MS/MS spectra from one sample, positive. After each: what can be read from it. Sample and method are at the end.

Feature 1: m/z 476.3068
Strong (>40%): m/z 87.0442 [C4H7O2+]
Medium (10-40%): m/z 89.0598 [C4H9O2+] / 113.0598 [C6H9O2+] / 131.0703 [C6H11O3+] / 133.0861 [C6H13O3+]
Weak (<10%): m/z 95.0493 [C6H7O+] / 117.0912 / 157.0864 [C8H13O3+] / 175.0968 [C8H15O4+] / 177.1125 [C8H17O4+] / 201.1126 / 219.1224 [C10H19O5+] / 395.2269 [C18H35O9+ (C2H11NO2 lost)] / 447.3454
Best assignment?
[M+NH4]+ of C20H42O11, probably decaethylene glycol, OCCOCCOCCOCCOCCOCCOCCOCCOCCOCCO. Class: Organooxygen compounds. Elutes at 4.7 min.
Possible structures for C20H42O11 [M+NH4]+ (probability): 72% decaethylene glycol, OCCOCCOCCOCCOCCOCCOCCOCCOCCOCCO; 3% COC(COCCOCCOCCOCCOCCOCCOCCOCCO)OC; 25% not listed

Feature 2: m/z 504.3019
Strong (>40%): m/z 117.0547 [C5H9O3+]
Medium (10-40%): m/z 89.0598 [C4H9O2+] / 133.0861 [C6H13O3+] / 161.0811 [C7H13O4+]
Weak (<10%): m/z 87.0442 [C4H7O2+] / 177.1125 [C8H17O4+] / 487.2690
Identity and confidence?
[M+NH4]+ of C21H42O12, probably COC(=O)COCCOCCOCCOCCOCCOCCOCCOCCOCCO. Elutes at 4.8 min.
Possible structures for C21H42O12 [M+NH4]+ (probability): 78% COC(=O)COCCOCCOCCOCCOCCOCCOCCOCCOCCO; 22% not listed

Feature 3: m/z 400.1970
Strong (>40%): m/z 301.1435 [C18H21O4+ (CH9NO4 lost)] / 319.1174 [C17H19O6+ (C2H11NO2 lost)] / 319.1542 [C18H23O5+ (CH7NO3 lost)] / 329.1385 [C19H21O5+ (H9NO3 lost)] / 337.1284 [C17H21O7+ (C2H9NO lost)] / 347.1123 / 347.1497 [C19H23O6+ (2 H2O + NH3 lost)] / 365.1229 / 365.1606 [C19H25O7+ (H2O + NH3 lost)] / 383.1280 / 383.1788
Medium (10-40%): m/z 227.1075 / 231.1023 / 259.0973 / 273.1123 [C16H17O4+] / 273.1460 / 287.1277 [C17H19O4+] / 291.1233 [C16H19O5+] / 301.1068 [C17H17O5+ (C2H13NO3 lost)] / 305.1021 [C16H17O6+ (C3H13NO2 lost)] / 305.1381 [C17H21O5+ (C2H9NO3 lost)] / 337.1648 [C18H25O6+ (CH5NO2 lost)]
What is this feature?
Ion C19H30NO8+, likely [M+NH4]+ of C19H26O8; structure open. Elutes at 4.8 min.

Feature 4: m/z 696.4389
Strong (>40%): m/z 89.0599 [C4H9O2+] / 133.0861 [C6H13O3+]
Medium (10-40%): m/z 87.0442 [C4H7O2+] / 177.1124 [C8H17O4+]
Weak (<10%): m/z 131.0704 [C6H11O3+] / 175.0967 / 221.1384
Identity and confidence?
[M+NH4]+ of C30H62O16, probably HO-PEG15-OH, OCCOCCOCCOCCOCCOCCOCCOCCOCCOCCOCCOCCOCCOCCOCCO. Class: Organooxygen compounds. Elutes at 4.9 min.
Possible structures for C30H62O16 [M+NH4]+ (probability): 89% HO-PEG15-OH, OCCOCCOCCOCCOCCOCCOCCOCCOCCOCCOCCOCCOCCOCCOCCO; 11% not listed

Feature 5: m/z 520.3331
Strong (>40%): m/z 87.0442 [C4H7O2+]
Medium (10-40%): m/z 89.0598 [C4H9O2+] / 113.0598 [C6H9O2+] / 131.0704 [C6H11O3+] / 133.0862 [C6H13O3+]
Weak (<10%): m/z 95.0492 [C6H7O+] / 96.0809 / 97.0648 [C6H9O+] / 109.0649 / 111.0439 / 157.0862 [C8H13O3+] / 175.0968 [C8H15O4+] / 177.1127 [C8H17O4+] / 187.0602 [C8H11O5+] / 219.1233 / 447.3472 / 502.2700
Annotation?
Tentatively undecaethylene glycol, OCCOCCOCCOCCOCCOCCOCCOCCOCCOCCOCCO (C22H46O12, [M+NH4]+). Elutes at 4.9 min.
Possible structures for C22H46O12 [M+NH4]+ (probability): 69% undecaethylene glycol, OCCOCCOCCOCCOCCOCCOCCOCCOCCOCCOCCO; 31% not listed

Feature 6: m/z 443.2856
Strong (>40%): m/z 89.0598 [C4H9O2+] / 133.0861 [C6H13O3+] / 143.1068 [C8H15O2+]
Medium (10-40%): m/z 81.0702 [C6H9+] / 87.0443 [C4H7O2+] / 99.0806 [C6H11O+] / 109.0650 [C7H9O+] / 135.0808 [C9H11O+] / 187.1333 [C10H19O3+] / 189.0916 [C12H13O2+] / 408.1283 / 425.1346 / 443.2900 [C20H43O10+ precursor]
Weak (<10%): m/z 123.0805 [C8H11O+] / 145.1017 [C11H13+] / 167.0710 [C9H11O3+] / 175.0757 [C11H11O2+] / 203.1071 [C13H15O2+] / 213.0916 [C14H13O2+] / 227.1073 [C15H15O2+] / 255.1014 / 362.1302
What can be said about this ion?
Ion formula probably C20H43O10+. Elutes at 4.9 min.
Possible structures for C20H42O10 [M+H]+ (probability): 10% OCCOCCOCCOCCOCCCCOCCOCCOCCOCCO; 5% CCC(COCCOCCO)(COCCOCCO)COCCOCCOCCO; 85% not listed

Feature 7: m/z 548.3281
Strong (>40%): m/z 89.0599 [C4H9O2+] / 117.0547 [C5H9O3+]
Medium (10-40%): m/z 133.0861 [C6H13O3+] / 161.0813 [C7H13O4+]
Weak (<10%): m/z 87.0441 [C4H7O2+] / 177.1125 [C8H17O4+]
Annotation?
[M+NH4]+ of C23H46O13, probably COC(=O)COCCOCCOCCOCCOCCOCCOCCOCCOCCOCCO. Class: Carboxylic acids and derivatives. Elutes at 4.9 min.
Possible structures for C23H46O13 [M+NH4]+ (probability): 73% COC(=O)COCCOCCOCCOCCOCCOCCOCCOCCOCCOCCO; 4% O=C(O)CCOCCOCCOCCOCCOCCOCCOCCOCCOCCOCCO; 23% not listed

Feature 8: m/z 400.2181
Strong (>40%): m/z 117.0547 [C5H9O3+]
Medium (10-40%): m/z 161.0812 [C7H13O4+]
Weak (<10%): m/z 319.1545 / 337.1285 / 347.1495 / 365.1227 / 365.1611
Best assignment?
[M+NH4]+ of C16H30O10; a weak lead is COC(=O)COCCOCCOCCOCCOCCOCC(=O)OC or something close to it. Elutes at 5.0 min.
Possible structures for C16H30O10 [M+NH4]+ (probability): 7% COC(=O)COCCOCCOCCOCCOCCOCC(=O)OC; 7% O=C(O)CCOCCOCCOCCOCCOCCOCCC(=O)O; 86% not listed

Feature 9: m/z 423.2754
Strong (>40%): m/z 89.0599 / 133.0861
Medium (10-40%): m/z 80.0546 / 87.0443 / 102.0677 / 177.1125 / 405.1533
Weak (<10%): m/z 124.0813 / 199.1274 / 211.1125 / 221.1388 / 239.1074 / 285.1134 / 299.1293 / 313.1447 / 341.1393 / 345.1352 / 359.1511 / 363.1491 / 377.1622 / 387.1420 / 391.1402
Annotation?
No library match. Candidate ion formulas, none certain: C24H39O6+, score 0.23. Fragments with one fitting formula: 133.0861 C6H13O3+, 89.0599 C4H9O2+, 87.0443 C4H7O2+. Elutes at 5.2 min.

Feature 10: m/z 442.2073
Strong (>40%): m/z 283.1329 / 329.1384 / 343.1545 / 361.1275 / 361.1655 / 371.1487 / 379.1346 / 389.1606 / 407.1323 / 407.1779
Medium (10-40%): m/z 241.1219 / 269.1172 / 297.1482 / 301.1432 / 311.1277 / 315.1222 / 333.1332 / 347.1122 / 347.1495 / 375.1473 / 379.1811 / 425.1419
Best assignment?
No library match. No confident formula. Elutes at 5.3 min.

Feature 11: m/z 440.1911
Strong (>40%): m/z 341.1386 [C20H21O5+ (CH9NO4 lost)] / 359.1487 [C20H23O6+ (CH7NO3 lost)] / 377.1600 [C20H25O7+ (CH5NO2 lost)] / 387.1404 / 405.1529 / 423.1648 [C21H27O9+ (NH3 lost)]
Medium (10-40%): m/z 135.0805 [C9H11O+] / 271.1330 [C17H19O3+] / 299.1275 [C18H19O4+] / 313.1436 [C19H21O4+] / 327.1231 [C19H19O5+] / 341.1758 / 345.1331 [C19H21O6+ (C2H9NO3 lost)] / 359.1866 / 363.1439 [C19H23O7+ (C2H7NO2 lost)] / 369.1294 / 369.1711 / 373.1281 [C20H21O7+ (CH9NO2 lost)] / 387.1885 [C18H29NO8+•] / 405.1934 / 422.1815 [C21H28NO8+ (H2O lost)] / 440.1894 [C21H30NO9+ precursor]
What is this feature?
Ion formula C21H30NO9+; adduct and structure open. Elutes at 5.4 min.

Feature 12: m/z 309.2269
Strong (>40%): m/z 117.0911 [C6H13O2+]
Medium (10-40%): m/z 119.0857 [C9H11+] / 157.1014 [C12H13+] / 175.1333 [C9H19O3+] / 189.0912 / 203.1067 / 217.1227 / 231.1018 / 245.1168 / 263.1271 / 291.1235 / 291.1595 / 309.2253 [C15H33O6+ precursor]
Weak (<10%): m/z 99.0804 [C6H11O+] / 145.1014 [C11H13+] / 159.1170 [C12H15+] / 161.0962 [C11H13O+] / 171.1173 / 175.1118 / 187.1121 / 199.1117 / 273.1124
Identity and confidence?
[M+H]+ of C15H32O6; a weak lead is PPG (5), CC(O)COC(C)COC(C)COC(C)COC(C)CO or something close to it. Elutes at 5.4 min.

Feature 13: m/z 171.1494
Strong (>40%): m/z 89.0709 [C3H9N2O+ (C6H10 lost)] / 171.1490 [C9H19N2O+ precursor]
Medium (10-40%): m/z 83.0856 [C6H11+ (C3H8N2O lost)]
What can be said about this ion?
Ion C9H19N2O+, likely [M+H]+ of C9H18N2O; structure open. Elutes at 5.5 min.
Possible structures for C9H18N2O [M+H]+ (probability): 8% 2-amino-N-cyclohexylpropanamide, CC(N)C(=O)NC1CCCCC1; 4% 2-(methylamino)-N-(1-methylcyclopentyl)acetamide, CNCC(=O)NC1(C)CCCC1; 4% 1-Cyclohexyl-3-ethylurea, CCNC(=O)NC1CCCCC1; 84% not listed

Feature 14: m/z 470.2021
Strong (>40%): m/z 357.1338 [C20H21O6+] / 371.1470 / 389.1592 [C21H25O7+ (CH7NO3 lost)] / 417.1463 / 435.1613 / 453.1761 [C22H29O10+ (NH3 lost)]
Medium (10-40%): m/z 135.0808 [C9H11O+] / 215.1065 [C14H15O2+] / 283.1332 / 311.1276 [C19H19O4+] / 325.1425 / 329.1388 [C19H21O5+] / 343.1545 [C20H23O5+] / 361.1647 [C20H25O6+] / 375.1430 [C20H23O7+ (C2H9NO3 lost)] / 385.1280 [C21H21O7+ (CH11NO3 lost)] / 399.1374 / 403.1378 [C21H23O8+ (CH9NO2 lost)] / 407.1737 / 417.1949 / 447.3479 / 470.2084
Identity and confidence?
Ion C22H32NO10+, likely [M+NH4]+ of C22H28O10; structure open. Elutes at 5.5 min.

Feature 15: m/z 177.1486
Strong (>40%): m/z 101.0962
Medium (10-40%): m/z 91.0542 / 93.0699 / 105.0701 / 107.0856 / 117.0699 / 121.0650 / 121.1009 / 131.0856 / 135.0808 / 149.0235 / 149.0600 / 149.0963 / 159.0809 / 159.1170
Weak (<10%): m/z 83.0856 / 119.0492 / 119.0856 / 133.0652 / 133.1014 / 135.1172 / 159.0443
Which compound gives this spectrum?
Ion C9H21O3+, likely [M+H]+ of C9H20O3; structure open. Elutes at 5.6 min.

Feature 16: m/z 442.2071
Strong (>40%): m/z 301.1437 [C18H21O4+] / 329.1382 [C19H21O5+] / 343.1545 [C20H23O5+ (CH9NO4 lost)] / 347.1493 [C19H23O6+ (C2H9NO3 lost)] / 361.1663 / 375.1446 [C20H23O7+ (CH9NO2 lost)] / 379.1810 / 389.1607 [C21H25O7+ (2 H2O + NH3 lost)] / 393.1600 / 407.1315 / 407.1751 / 425.1869
Medium (10-40%): m/z 123.0806 [C8H11O+] / 269.1172 / 283.1325 [C18H19O3+] / 287.1279 / 315.1229 [C18H19O5+] / 325.1430 [C20H21O4+] / 333.1332 [C18H21O6+] / 361.1281 [C19H21O7+ (C2H11NO2 lost)] / 371.1487 [C21H23O6+ (H9NO3 lost)] / 379.1324
Best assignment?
Ion C21H32NO9+, likely [M+NH4]+ of C21H28O9; structure open. Elutes at 5.6 min.

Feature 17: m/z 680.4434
Strong (>40%): m/z 89.0598 [C4H9O2+] / 133.0860 [C6H13O3+]
Medium (10-40%): m/z 87.0442 [C4H7O2+] / 99.0805 [C6H11O+] / 177.1123 [C8H17O4+]
Weak (<10%): m/z 81.0701 [C6H9+] / 107.0704 / 113.0961 / 131.0704 [C6H11O3+] / 143.1069 [C8H15O2+] / 175.0967 / 187.1331 [C10H19O3+] / 239.1489 / 283.1749 [C12H27O7+] / 663.4169 [C30H63O15+ (NH3 lost)]
Which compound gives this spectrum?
[M+NH4]+ of C30H62O15; a weak lead is OCCOCCOCCOCCOCCOCCOCCCCOCCOCCOCCOCCOCCOCCOCCO or something close to it. Elutes at 5.6 min.
Possible structures for C30H62O15 [M+NH4]+ (probability): 30% CCOCCOCCOCCOCCOCCOCCOCCOCCOCCOCCOCCOCCOCCOCCO; 17% OCCOCCOCCOCCOCCOCCOCCCCOCCOCCOCCOCCOCCOCCOCCO; 53% not listed

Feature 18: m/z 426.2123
Strong (>40%): m/z 327.1588 [C20H23O4+ (CH9NO4 lost)] / 345.1702 [C20H25O5+ (CH7NO3 lost)] / 373.1647 [C21H25O6+ (2 H2O + NH3 lost)] / 391.1367 / 391.1761 [C21H27O7+ (H2O + NH3 lost)] / 408.2127 / 409.1393 / 409.1873 [C21H29O8+ (NH3 lost)]
Medium (10-40%): m/z 152.0706 [C8H10NO2+] / 229.1228 [C15H17O2+] / 271.1331 / 285.1487 [C18H21O3+] / 299.1277 [C18H19O4+] / 313.1431 [C19H21O4+] / 317.1382 [C18H21O5+] / 331.1173 [C18H19O6+ (C3H13NO2 lost)] / 331.1545 [C19H23O5+ (C2H9NO3 lost)] / 345.1328 [C19H21O6+ (C2H11NO2 lost)] / 349.1275 [C18H21O7+ (C3H11NO lost)] / 355.1539 [C21H23O5+ (H9NO3 lost)] / 363.1415 / 373.1268
Identity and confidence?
Ion formula C21H32NO8+; adduct and structure open. Elutes at 5.7 min.

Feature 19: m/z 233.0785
Strong (>40%): m/z 233.0787 [C11H14NaO4+ precursor]
Medium (10-40%): m/z 123.0805 [C8H11O+] / 151.0755 [C9H11O2+ (C2H3NaO2 lost)]
Weak (<10%): m/z 81.0699 / 95.0856 [C7H11+] / 105.0700 [C8H9+] / 107.0857 / 119.0857 / 127.0752 / 131.0854 [C10H11+] / 133.0647 [C9H9O+] / 145.1013 / 159.0807 / 159.1168 / 173.0962 / 173.1325 / 183.1019 / 187.1115 / 201.0930 / 205.0428 / 205.1222 / 215.1077
Which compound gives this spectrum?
Ion formula probably C11H14NaO4+. Elutes at 5.7 min.

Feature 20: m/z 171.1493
Strong (>40%): m/z 89.0710 [C3H9N2O+ (C6H10 lost)] / 171.1493 [C9H19N2O+ precursor]
Medium (10-40%): m/z 83.0857 [C6H11+ (C3H8N2O lost)]
Weak (<10%): m/z 93.0699 [C7H9+ (C2H10N2O lost)] / 95.0856 / 111.0442 / 111.0805 [C7H11O+ (C2H8N2 lost)] / 139.0755 / 153.0910
What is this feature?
Ion C9H19N2O+, likely [M+H]+ of C9H18N2O; structure open. Elutes at 5.7 min.
Possible structures for C9H18N2O [M+H]+ (probability): 18% 3-Cyclohexyl-1,1-dimethylurea, CN(C)C(=O)NC1CCCCC1; 5% 1-Cyclohexyl-3-ethylurea, CCNC(=O)NC1CCCCC1; 77% not listed

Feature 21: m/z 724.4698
Strong (>40%): m/z 89.0598 [C4H9O2+] / 133.0860 [C6H13O3+]
Medium (10-40%): m/z 87.0442 [C4H7O2+] / 99.0805 [C6H11O+] / 177.1123 [C8H17O4+]
Weak (<10%): m/z 81.0701 [C6H9+] / 113.0961 [C7H13O+] / 131.0702 [C6H11O3+] / 143.1068 [C8H15O2+] / 187.1328 / 221.1385 / 239.1488 / 283.1750 [C12H27O7+] / 327.2007 / 447.3463 / 707.4434 [C32H67O16+ (NH3 lost)]
Identity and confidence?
Ion C32H70NO16+, likely [M+NH4]+ of C32H66O16; structure open. Elutes at 5.7 min.

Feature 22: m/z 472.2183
Strong (>40%): m/z 99.0441 [C5H7O2+] / 109.0651 [C7H9O+] / 117.0545 [C5H9O3+] / 135.0806 [C9H11O+] / 299.1279 / 313.1430 [C19H21O4+] / 331.1542 [C19H23O5+] / 345.1344 [C19H21O6+] / 345.1714 / 359.1498 [C20H23O6+] / 373.1642 [C21H25O6+ (CH9NO4 lost)] / 377.1601 [C20H25O7+ (C2H9NO3 lost)] / 391.1793 / 405.1548 [C21H25O8+ (CH9NO2 lost)] / 419.1664 / 423.1705 / 437.1861
Medium (10-40%): m/z 285.1488 / 317.1389 / 341.1390 [C20H21O5+] / 401.1544 / 447.3485
Best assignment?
Ion C22H34NO10+, likely [M+NH4]+ of C22H30O10; structure open. Elutes at 6.0 min.

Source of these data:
Organism listed for the study: Coral reef
Study design: Exudates released by coral reef primary producers (two corals and three algal types) from Mo'orea were profiled by untargeted LC-MS/MS in incubation experiments. The design compares producer incubations with control seawater aquaria, in day and night incubations.
Sample metadata: setting: coral reef, Mo'orea (mesocosm incubation); material: seawater exudate (dissolved organic matter)
Title: IIN - Coral Reef Metabolites Moorea
Keywords: GNPS, iin, coral reef, Moorea
Accession: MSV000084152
